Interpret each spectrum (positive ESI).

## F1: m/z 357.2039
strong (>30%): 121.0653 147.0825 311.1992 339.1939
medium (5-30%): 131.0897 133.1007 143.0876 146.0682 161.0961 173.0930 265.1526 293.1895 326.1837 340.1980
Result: Ion C22H29O4+, likely [M+H]+ of C22H28O4; structure open. A better scan would help confirm this. tR 4.3 min.
Ranked candidates for C22H28O4 [M+H]+: CC1CC2C3CCC4=CC(=O)C=CC4(C)C34OC4CC2(C)C1C(=O)CO, p=31%; something else, p=69%
Peaks: m/z 339.1939 C22H27O3+ (H2O lost); m/z 311.1992 C21H27O2+ (CH2O2 lost); m/z 293.1895 C21H25O+ (CH2O2 + H2O lost); m/z 161.0961 C11H13O+; m/z 133.1007 C10H13+; m/z 121.0653 C8H9O+

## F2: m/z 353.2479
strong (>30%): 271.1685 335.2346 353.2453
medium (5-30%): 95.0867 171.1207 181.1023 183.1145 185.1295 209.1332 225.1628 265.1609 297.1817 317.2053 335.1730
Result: Ion formula C24H33O2+; adduct and structure open. A better scan would help confirm this. tR 4.3 min.

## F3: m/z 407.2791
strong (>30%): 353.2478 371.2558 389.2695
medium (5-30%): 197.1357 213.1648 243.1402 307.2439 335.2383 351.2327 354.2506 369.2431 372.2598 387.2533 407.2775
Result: Tentatively 3-alpha-7-beta-12-keto, CC(CCC(=O)O)C1CCC2C3C(O)CC4CC(O)CCC4(C)C3CC(=O)C12C (C24H38O5, [M+H]+). Likely class: Steroids and steroid derivatives. tR 4.3 min.
Ranked candidates for C24H38O5 [M+H]+: 3-alpha-7-beta-12-keto, CC(CCC(=O)O)C1CCC2C3C(O)CC4CC(O)CCC4(C)C3CC(=O)C12C, p=57%; 3alpha,12beta-Dihydroxy-11-oxo-5beta-cholan-24-oic Acid, CC(CCC(=O)O)C1CCC2C3CCC4CC(O)CCC4(C)C3C(=O)C(O)C12C, p=5%; CC(CCC(=O)O)C1CC(=O)C2C3CCC4CC(O)CCC4(C)C3CC(O)C12C, p=4%; something else, p=34%
Peaks: m/z 407.2775 C24H39O5+ (precursor); m/z 389.2695 C24H37O4+ (H2O lost); m/z 371.2558 C24H35O3+ (2 H2O lost); m/z 353.2478 C24H33O2+ (3 H2O lost); m/z 335.2383 C24H31O+ (H8O4 lost)

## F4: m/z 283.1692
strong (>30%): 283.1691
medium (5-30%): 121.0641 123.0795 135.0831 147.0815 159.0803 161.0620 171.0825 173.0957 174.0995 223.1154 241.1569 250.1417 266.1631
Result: Ion formula C19H23O2+; adduct and structure open. tR 4.3 min.

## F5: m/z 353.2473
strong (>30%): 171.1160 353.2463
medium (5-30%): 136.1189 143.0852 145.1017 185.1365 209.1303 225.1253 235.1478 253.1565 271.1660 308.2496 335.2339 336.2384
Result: Ion formula C24H33O2+; adduct and structure open. A better scan would help confirm this. tR 4.3 min.

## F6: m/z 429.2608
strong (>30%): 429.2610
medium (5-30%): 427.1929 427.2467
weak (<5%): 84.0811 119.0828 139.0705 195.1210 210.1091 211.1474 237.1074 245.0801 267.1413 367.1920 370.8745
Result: Small ions: 84.0811 C5H10N+. Formula: undetermined. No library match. tR 4.4 min.

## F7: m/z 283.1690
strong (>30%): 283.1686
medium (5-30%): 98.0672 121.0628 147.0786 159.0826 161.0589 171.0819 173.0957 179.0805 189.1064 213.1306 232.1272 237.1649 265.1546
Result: Ion formula C19H23O2+; adduct and structure open. A better scan would help confirm this. tR 4.4 min.

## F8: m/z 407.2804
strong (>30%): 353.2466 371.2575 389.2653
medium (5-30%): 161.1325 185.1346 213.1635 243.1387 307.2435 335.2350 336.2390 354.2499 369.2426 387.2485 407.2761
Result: Ion C24H39O5+, likely [M+H]+ of C24H38O5; structure open. Likely class: Steroids and steroid derivatives. A better scan would help confirm this. tR 4.4 min.
Ranked candidates for C24H38O5 [M+H]+: 3-alpha-7-beta-12-keto, CC(CCC(=O)O)C1CCC2C3C(O)CC4CC(O)CCC4(C)C3CC(=O)C12C, p=8%; 7-Ketodeoxycholic acid, CC(CCC(=O)O)C1CCC2C3C(=O)CC4CC(O)CCC4(C)C3CC(O)C12C, p=3%; something else, p=89%
Peaks: m/z 407.2761 C24H39O5+ (precursor); m/z 389.2653 C24H37O4+ (H2O lost); m/z 371.2575 C24H35O3+ (2 H2O lost); m/z 353.2466 C24H33O2+ (3 H2O lost); m/z 335.2350 C24H31O+ (H8O4 lost); m/z 213.1635 C16H21+; m/z 161.1325 C12H17+

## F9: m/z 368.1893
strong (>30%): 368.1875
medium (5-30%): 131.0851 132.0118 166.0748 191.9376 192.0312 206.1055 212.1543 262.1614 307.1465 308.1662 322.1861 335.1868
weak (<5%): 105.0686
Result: Ion formula C19H30NO4S+; adduct and structure open. A better scan would help confirm this. tR 4.4 min.

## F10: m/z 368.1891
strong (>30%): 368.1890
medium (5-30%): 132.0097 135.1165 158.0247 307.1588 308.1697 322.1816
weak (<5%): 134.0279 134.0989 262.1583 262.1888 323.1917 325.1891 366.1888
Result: Ion formula probably C19H30NO4S+. A better scan would help confirm this. tR 4.4 min.

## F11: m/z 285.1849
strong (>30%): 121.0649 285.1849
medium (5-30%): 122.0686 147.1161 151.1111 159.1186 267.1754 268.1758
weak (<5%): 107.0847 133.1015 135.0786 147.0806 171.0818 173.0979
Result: Likely Androsta-1,4-Dien-3,17-Dione, CC12C=CC(=O)C=C1CCC1C2CCC2(C)C(=O)CCC12 (C19H24O2, [M+H]+). Likely class: Steroids and steroid derivatives. tR 4.4 min.
Ranked candidates for C19H24O2 [M+H]+: Androsta-1,4-Dien-3,17-Dione, CC12C=CC(=O)C=C1CCC1C2CCC2(C)C(=O)CCC12, p=76%; CC12CCC3C(CCC4=CC(=O)C=CC43C)C1CC(=O)C2, p=10%; something else, p=14%
Peaks: m/z 285.1849 C19H25O2+ (precursor); m/z 267.1754 C19H23O+ (H2O lost); m/z 151.1111 C10H15O+; m/z 147.1161 C11H15+; m/z 147.0806 C10H11O+; m/z 133.1015 C10H13+; m/z 121.0649 C8H9O+

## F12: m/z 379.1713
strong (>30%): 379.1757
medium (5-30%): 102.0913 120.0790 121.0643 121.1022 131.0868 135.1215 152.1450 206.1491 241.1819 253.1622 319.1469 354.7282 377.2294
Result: Formula: undetermined. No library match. tR 4.5 min.

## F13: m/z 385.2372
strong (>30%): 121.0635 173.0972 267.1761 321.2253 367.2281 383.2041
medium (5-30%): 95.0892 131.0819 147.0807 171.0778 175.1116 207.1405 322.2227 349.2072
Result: Ion C24H33O4+, likely [M+H]+ of C24H32O4; structure open. tR 4.5 min.

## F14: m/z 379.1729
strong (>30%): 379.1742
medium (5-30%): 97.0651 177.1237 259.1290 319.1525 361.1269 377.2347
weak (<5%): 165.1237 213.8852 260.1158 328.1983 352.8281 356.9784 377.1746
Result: Ion formula probably C18H28NaO7+. tR 4.5 min.

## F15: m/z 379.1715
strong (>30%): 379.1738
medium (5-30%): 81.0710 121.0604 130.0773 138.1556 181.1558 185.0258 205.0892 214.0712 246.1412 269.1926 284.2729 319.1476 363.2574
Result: Ion formula probably C18H28NaO7+. A better scan would help confirm this. tR 4.5 min.

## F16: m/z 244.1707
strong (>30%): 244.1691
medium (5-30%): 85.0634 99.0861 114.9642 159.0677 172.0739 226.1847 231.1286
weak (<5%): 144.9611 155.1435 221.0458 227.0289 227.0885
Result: Ion formula C16H22NO+; adduct and structure open. A better scan would help confirm this. tR 4.6 min.

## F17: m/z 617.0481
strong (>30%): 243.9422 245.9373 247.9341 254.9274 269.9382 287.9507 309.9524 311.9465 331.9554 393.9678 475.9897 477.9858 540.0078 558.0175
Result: Likely inorganic or metal-containing ion. tR 4.6 min.

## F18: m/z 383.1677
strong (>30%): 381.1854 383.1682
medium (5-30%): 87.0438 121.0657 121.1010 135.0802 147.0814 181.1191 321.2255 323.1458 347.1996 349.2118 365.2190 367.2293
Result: Ion formula probably C17H28NaO8+. A better scan would help confirm this. tR 4.6 min.

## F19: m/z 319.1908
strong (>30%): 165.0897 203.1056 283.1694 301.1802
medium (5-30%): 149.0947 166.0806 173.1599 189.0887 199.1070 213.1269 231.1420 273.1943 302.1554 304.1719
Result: Losses from the precursor: H2O to 301.1802, 2 H2O to 283.1694. Tentative formulas, best first: C19H27O4+, score 0.93. If right, neutral C19H26O4, [M+H]+. Under C19H27O4+: peaks explained: 301.1802 C19H25O3+, 283.1694 C19H23O2+, 213.1269 C15H17O+, 203.1056 C13H15O2+, 165.0897 C10H13O2+, 149.0947 C10H13O+. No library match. tR 4.6 min.

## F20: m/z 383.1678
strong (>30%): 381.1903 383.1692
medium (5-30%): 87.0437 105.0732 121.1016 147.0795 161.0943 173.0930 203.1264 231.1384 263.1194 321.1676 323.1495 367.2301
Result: Ion formula probably C17H28NaO8+. A better scan would help confirm this. tR 4.6 min.

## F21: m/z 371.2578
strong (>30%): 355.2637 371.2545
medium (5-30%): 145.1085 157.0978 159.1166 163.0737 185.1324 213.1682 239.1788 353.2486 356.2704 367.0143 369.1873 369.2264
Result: Ion formula C24H35O3+; adduct and structure open. tR 4.6 min.

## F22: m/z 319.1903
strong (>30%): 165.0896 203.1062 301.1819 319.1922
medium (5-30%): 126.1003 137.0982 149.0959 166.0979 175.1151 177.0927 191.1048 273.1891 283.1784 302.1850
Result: Formula: undetermined. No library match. tR 4.6 min.

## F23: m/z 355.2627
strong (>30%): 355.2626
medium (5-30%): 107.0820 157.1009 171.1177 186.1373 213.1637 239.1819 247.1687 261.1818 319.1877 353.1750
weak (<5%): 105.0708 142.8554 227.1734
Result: Ion formula probably C24H35O2+. tR 4.6 min.

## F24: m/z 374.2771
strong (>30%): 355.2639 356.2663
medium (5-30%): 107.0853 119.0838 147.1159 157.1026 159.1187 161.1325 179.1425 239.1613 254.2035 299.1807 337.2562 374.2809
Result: Ion formula probably C24H37O3+. The selected precursor is its M+1 isotope peak. tR 4.7 min.

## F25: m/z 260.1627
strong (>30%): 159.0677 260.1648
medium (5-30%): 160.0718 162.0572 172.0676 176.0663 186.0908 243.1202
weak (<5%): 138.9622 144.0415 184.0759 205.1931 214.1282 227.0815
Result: Ion formula probably C16H22NO2+. A better scan would help confirm this. tR 4.7 min.

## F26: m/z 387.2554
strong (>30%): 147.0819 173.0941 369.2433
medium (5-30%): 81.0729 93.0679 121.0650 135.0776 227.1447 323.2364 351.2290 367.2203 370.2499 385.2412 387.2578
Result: Ion formula C24H35O4+; adduct and structure open. A better scan would help confirm this. tR 4.7 min.

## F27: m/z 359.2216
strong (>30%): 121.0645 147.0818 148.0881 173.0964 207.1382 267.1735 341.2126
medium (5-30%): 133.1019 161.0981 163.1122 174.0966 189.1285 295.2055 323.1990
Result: Ion C22H31O4+, likely [M+H]+ of C22H30O4; structure open. tR 4.7 min.

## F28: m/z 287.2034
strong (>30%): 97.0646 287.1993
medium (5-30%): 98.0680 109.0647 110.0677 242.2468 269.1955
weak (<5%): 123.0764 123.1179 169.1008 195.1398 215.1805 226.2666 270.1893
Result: Tentative formulas, best first: C16H31O2S+, score 0.09. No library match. tR 4.7 min.

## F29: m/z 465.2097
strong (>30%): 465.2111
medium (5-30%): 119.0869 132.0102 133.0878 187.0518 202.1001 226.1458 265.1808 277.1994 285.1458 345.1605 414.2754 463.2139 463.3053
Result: Ion formula probably C22H34NaO9+. A better scan would help confirm this. tR 4.8 min.

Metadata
Sample origin: Homo sapiens
Instrument: maXis
Study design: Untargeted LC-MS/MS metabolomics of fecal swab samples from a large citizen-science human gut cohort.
Material: feces
Clinical group: unhealthy (not otherwise specified)
Extract: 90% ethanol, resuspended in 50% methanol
Dataset: AmericanGut3K dataset
